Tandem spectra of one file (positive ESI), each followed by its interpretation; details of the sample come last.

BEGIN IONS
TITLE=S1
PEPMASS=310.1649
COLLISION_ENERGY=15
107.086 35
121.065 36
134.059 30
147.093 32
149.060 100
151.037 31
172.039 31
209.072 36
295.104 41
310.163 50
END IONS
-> Ion formula C16H24NO5+; adduct and structure open. This scan alone may not settle the call. Much of the strong signal is not assigned to this ion. Observed at 2.2 min.

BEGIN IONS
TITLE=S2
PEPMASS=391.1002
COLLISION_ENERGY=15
105.071 15 C8H9+
107.063 11
136.087 31
145.099 13
176.120 52
190.135 15
196.133 15
217.097 15
220.110 100
235.159 74
END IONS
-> [M+Na]+ of C17H20O9; a weak lead is 3-O-Feruloylquinic acid, COc1cc(C=CC(=O)OC2CC(O)(C(=O)O)CC(O)C2O)ccc1O or something close to it. This scan alone may not settle the call. Observed at 2.5 min.
Possible structures for C17H20O9 [M+Na]+ (probability): 3-O-Feruloylquinic acid, COc1cc(C=CC(=O)OC2CC(O)(C(=O)O)CC(O)C2O)ccc1O, p=0.24; not listed, p=0.76

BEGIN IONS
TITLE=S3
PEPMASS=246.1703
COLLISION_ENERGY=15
118.066 18 C8H8N+ (loss of C4H16O4)
129.077 14
143.075 13
144.081 15 C10H10N+ (loss of C2H14O4)
144.103 100 C7H14NO2+ (loss of C5H10O2)
156.080 22
160.078 22
175.041 33
187.096 24 C9H15O4+ (loss of C3H9N)
246.168 64 precursor
END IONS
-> Tentative composition C12H24NO4+. Observed at 2.2 min.

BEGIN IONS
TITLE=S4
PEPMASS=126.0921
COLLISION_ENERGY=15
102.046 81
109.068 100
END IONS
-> Tentative composition C7H12NO+. This scan alone may not settle the call. Observed at 2.0 min.

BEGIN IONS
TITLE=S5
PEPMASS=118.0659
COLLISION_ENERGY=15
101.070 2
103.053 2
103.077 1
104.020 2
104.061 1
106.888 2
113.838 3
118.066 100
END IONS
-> Tentative composition C8H8N+. This scan alone may not settle the call. Observed at 2.3 min.

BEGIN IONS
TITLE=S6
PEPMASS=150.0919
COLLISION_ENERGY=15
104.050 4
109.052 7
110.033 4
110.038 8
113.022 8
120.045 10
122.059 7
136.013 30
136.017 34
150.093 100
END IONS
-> Tentative composition C9H12NO+. This scan alone may not settle the call. Observed at 1.7 min.

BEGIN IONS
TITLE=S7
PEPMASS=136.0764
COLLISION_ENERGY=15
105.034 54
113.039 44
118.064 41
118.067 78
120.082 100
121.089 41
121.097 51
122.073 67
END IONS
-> Ion formula C8H10NO+; adduct and structure open. This scan alone may not settle the call. Observed at 2.3 min.

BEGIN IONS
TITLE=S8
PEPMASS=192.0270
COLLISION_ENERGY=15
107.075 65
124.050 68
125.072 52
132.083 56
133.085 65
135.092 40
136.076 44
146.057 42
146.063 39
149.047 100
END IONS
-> No confident formula. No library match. Observed at 1.7 min.

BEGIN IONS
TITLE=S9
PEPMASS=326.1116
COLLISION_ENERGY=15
107.051 11 C7H7O+
109.029 10 C6H5O2+
109.102 11 C8H13+
147.079 14
151.048 23 C5H8N2NaO2+ (loss of C10H9NO2)
165.055 21 C9H9O3+ (loss of C6H8N3NaO)
281.087 12
281.096 23
309.087 18 C15H14N2NaO4+ (loss of NH3)
326.112 100 precursor
END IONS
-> Ion formula C15H17N3NaO4+; adduct and structure open. Class: Carboxylic acids and derivatives. This scan alone may not settle the call. Observed at 2.4 min.

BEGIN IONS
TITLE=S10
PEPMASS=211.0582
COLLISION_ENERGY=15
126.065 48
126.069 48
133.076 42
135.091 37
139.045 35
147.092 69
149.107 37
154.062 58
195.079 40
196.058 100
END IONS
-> No confident formula. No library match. Observed at 2.0 min.

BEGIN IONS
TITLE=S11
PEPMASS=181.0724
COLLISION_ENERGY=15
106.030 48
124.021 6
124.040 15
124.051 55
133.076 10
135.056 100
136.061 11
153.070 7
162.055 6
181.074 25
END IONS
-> Tentative composition C7H9N4O2+. Observed at 2.0 min.

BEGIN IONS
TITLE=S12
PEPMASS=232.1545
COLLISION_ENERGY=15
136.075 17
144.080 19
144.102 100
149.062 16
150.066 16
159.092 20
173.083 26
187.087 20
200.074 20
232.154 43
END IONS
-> Tentative composition C11H22NO4+. Much of the strong signal is not assigned to this ion. Observed at 1.9 min.

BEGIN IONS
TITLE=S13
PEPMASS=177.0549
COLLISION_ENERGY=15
105.035 100 C7H5O+ (loss of C3H4O2)
117.033 33 C8H5O+ (loss of C2H4O2)
121.077 21
122.082 20
122.086 17
133.101 12
135.094 63
136.099 22
149.059 12 C9H9O2+ (loss of CO)
162.031 11
END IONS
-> Tentative composition C10H9O3+. Observed at 2.4 min.

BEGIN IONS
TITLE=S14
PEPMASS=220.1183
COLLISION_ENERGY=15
103.055 12 C8H7+ (loss of CH11NO5)
120.082 10 C8H10N+ (loss of CH8O5)
123.044 11 C7H7O2+ (loss of C2H11NO3)
130.065 100 C9H8N+ (loss of H10O5)
132.044 38 C8H6NO+ (loss of CH12O4)
146.059 18
157.077 10
158.061 56
175.087 10
202.052 25
END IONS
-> [M+H]+ of C9H17NO5, probably pantothenic acid, CC(C)(CO)C(O)C(=O)NCCC(=O)O. This scan alone may not settle the call. Observed at 1.8 min.
Possible structures for C9H17NO5 [M+H]+ (probability): pantothenic acid, CC(C)(CO)C(O)C(=O)NCCC(=O)O, p=0.75; 3-[(2,4-dihydroxy-4-methylpentanoyl)amino]propanoic acid, CC(C)(O)CC(O)C(=O)NCCC(=O)O, p=0.03; not listed, p=0.22

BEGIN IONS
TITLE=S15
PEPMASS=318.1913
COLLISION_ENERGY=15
111.081 30 C7H11O+
121.064 11 C8H9O+ (loss of C7H19NO5)
139.076 61 C8H11O2+ (loss of C7H17NO4)
140.080 8
143.071 33 C7H11O3+ (loss of C8H17NO3)
144.103 31 C7H14NO2+ (loss of C8H14O4)
157.086 37 C8H13O3+ (loss of C7H15NO3)
176.963 11
241.109 11 C12H17O5+ (loss of C3H11NO)
318.191 100 precursor
END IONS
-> Probably CAR 8:1;O2, C15H27NO6, as [M+H]+. Observed at 2.1 min.

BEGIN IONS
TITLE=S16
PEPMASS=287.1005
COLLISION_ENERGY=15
123.054 10 C4H8N2NaO+ (loss of C9H8O3)
151.048 16 C5H8N2NaO2+ (loss of C8H8O2)
152.032 11 C5H7NNaO3+ (loss of C8H9NO)
169.060 5 C7H9N2O3+ (loss of C6H7NaO)
241.096 5 C12H14N2NaO2+ (loss of CH2O2)
242.079 13 C12H13NNaO3+ (loss of CH3NO)
243.082 3
270.074 23 C13H13NNaO4+ (loss of NH3)
271.079 9
287.100 100 precursor
END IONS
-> [M+Na]+ of C13H16N2O4, probably Phenylacetylglutamine, NC(=O)CCC(NC(=O)Cc1ccccc1)C(=O)O. Class: Carboxylic acids and derivatives. Observed at 2.3 min.
Possible structures for C13H16N2O4 [M+Na]+ (probability): Phenylacetylglutamine, NC(=O)CCC(NC(=O)Cc1ccccc1)C(=O)O, p=0.89; not listed, p=0.11

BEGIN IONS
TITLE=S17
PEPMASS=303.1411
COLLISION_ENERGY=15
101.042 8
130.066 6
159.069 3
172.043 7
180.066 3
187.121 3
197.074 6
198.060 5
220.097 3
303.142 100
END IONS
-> Low-mass fragments fit 130.066 C9H8N+. No confident formula. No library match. Observed at 2.2 min.

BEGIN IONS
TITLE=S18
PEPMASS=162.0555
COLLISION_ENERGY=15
116.050 100 C8H6N+ (loss of CH2O2)
117.052 12
120.083 16
123.045 10 C7H7O2+ (loss of C2HN)
128.047 11
129.069 11
137.059 11
144.045 59 C9H6NO+ (loss of H2O)
146.062 8
162.055 44 precursor
END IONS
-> Tentative composition C9H8NO2+. Observed at 2.1 min.

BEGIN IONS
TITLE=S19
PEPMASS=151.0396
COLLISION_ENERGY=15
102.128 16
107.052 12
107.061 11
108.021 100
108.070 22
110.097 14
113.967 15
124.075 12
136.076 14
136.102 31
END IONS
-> Tentative composition C8H7O3+. This scan alone may not settle the call. Observed at 2.0 min.

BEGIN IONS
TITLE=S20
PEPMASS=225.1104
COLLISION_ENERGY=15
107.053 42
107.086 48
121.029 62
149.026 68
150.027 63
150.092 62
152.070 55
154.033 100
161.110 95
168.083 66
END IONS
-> No confident formula. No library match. Observed at 2.4 min.

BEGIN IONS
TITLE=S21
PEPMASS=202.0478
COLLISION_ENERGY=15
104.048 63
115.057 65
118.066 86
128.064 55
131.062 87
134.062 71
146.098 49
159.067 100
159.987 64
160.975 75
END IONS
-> Tentative composition C9H9NNaO3+. Another ion of the same compound would help confirm this. Much of the strong signal is not assigned to this ion. Observed at 2.4 min.

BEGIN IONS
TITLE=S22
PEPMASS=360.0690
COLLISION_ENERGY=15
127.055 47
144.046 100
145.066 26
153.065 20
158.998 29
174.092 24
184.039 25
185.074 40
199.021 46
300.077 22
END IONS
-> Losses from the precursor: C6H8O6 to 184.039. Low-mass fragments fit 127.055 C10H7+. No confident formula. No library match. Observed at 2.5 min.

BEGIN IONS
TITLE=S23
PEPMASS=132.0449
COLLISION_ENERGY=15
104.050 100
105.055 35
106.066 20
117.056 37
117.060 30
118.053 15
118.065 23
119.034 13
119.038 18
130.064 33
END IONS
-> Tentative composition C8H6NO+. This scan alone may not settle the call. Much of the strong signal is not assigned to this ion. Observed at 1.9 min.

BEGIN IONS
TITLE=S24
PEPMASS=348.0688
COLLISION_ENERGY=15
132.044 35 C8H6NO+
171.065 16 C8H11O4+ (loss of C6H4NNaO4)
172.038 100 C8H7NNaO2+ (loss of C6H8O6)
173.038 14
173.044 17
176.075 15
199.021 14 C6H8NaO6+ (loss of C8H7NO2)
201.122 13
235.099 14 C13H15O4+ (loss of CNNaO4)
348.068 37 precursor
END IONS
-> C14H15NNaO8+; most likely C14H15NO8 as [M+Na]+. No structure assigned. Class: Organooxygen compounds. This scan alone may not settle the call. Observed at 1.9 min.

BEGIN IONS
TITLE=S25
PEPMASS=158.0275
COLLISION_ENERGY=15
104.048 6
105.061 4
108.081 8
112.022 60 C5H6NS+ (loss of CH2O2)
113.030 84
114.031 5
130.068 7
135.094 4
146.083 23
158.027 100 precursor
END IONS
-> C6H8NO2S+; most likely C6H7NO2S as [M+H]+. No structure assigned. Observed at 1.9 min.
Possible structures for C6H7NO2S [M+H]+ (probability): Cc1ncsc1CC(=O)O, p=0.38; not listed, p=0.62

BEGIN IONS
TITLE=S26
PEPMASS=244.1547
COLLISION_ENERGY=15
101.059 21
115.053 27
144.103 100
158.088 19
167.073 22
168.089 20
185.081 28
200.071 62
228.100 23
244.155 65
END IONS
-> Tentative composition C12H22NO4+. Much of the strong signal is not assigned to this ion. Observed at 2.1 min.

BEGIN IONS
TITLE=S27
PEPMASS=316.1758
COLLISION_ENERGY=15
109.065 100 C7H9O+
133.064 17 C9H9O+ (loss of C6H17NO5)
137.060 66 C8H9O2+ (loss of C7H17NO4)
144.103 22 C7H14NO2+ (loss of C8H12O4)
155.070 29 C8H11O3+ (loss of C7H15NO3)
201.126 13 C14H17O+ (loss of CH9NO5)
203.054 14 C8H11O6+ (loss of C7H15N)
211.096 20 C11H15O4+ (loss of C4H11NO2)
261.130 60
316.174 47 precursor
END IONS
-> Tentative composition C15H26NO6+. This scan alone may not settle the call. Observed at 2.0 min.

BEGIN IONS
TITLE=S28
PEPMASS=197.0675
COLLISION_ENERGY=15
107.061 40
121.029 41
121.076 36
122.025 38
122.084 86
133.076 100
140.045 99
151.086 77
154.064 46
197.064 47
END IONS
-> Ion formula C7H9N4O3+; adduct and structure open. This scan alone may not settle the call. Much of the strong signal is not assigned to this ion. Observed at 2.0 min.

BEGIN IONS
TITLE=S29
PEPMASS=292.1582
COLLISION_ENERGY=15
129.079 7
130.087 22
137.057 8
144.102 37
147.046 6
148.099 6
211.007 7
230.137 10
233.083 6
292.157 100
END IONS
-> Ranked ion formulas (unconfirmed): C13H26NO4S+ 0.18. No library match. Observed at 2.4 min.

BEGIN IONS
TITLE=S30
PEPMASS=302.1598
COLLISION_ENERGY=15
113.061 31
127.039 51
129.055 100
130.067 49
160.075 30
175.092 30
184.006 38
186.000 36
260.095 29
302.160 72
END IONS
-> Tentative composition C14H24NO6+. This scan alone may not settle the call. Much of the strong signal is not assigned to this ion. Observed at 1.8 min.

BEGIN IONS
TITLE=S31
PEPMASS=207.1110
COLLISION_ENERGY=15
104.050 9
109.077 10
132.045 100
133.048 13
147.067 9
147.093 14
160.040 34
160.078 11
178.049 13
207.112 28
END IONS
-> Low-mass fragments fit 109.077 C6H9N2+. No confident formula. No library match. Observed at 1.9 min.

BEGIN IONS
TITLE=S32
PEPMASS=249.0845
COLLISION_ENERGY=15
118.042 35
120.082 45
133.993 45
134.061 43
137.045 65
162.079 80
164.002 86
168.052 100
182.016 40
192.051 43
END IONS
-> Tentative composition C10H14N2NaO4+. Another ion of the same compound would help confirm this. Much of the strong signal is not assigned to this ion. Observed at 1.7 min.

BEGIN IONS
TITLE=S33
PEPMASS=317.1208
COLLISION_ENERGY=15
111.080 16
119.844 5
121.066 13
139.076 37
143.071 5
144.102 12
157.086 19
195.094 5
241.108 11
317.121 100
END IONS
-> No confident formula. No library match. Observed at 2.1 min.

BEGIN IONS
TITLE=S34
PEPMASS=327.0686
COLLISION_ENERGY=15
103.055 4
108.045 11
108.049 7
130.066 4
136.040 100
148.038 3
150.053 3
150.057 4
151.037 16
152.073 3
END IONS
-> Tentative composition C12H16NaO9+. The call may need more than this one scan. Much of the strong signal is not assigned to this ion. Observed at 1.8 min.

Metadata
MS platform: Waters SYNAPT G2-S
